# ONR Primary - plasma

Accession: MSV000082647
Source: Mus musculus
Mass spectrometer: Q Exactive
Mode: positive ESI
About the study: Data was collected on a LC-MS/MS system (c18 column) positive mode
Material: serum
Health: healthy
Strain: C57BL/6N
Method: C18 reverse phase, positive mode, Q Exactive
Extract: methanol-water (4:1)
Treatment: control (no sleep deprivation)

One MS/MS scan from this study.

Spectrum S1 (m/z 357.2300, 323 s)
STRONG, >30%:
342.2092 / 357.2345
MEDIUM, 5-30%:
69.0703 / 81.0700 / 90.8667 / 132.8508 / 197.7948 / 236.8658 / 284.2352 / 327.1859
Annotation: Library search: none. No confident formula. Small ions: 81.0700 C6H9+, 69.0703 C5H9+.
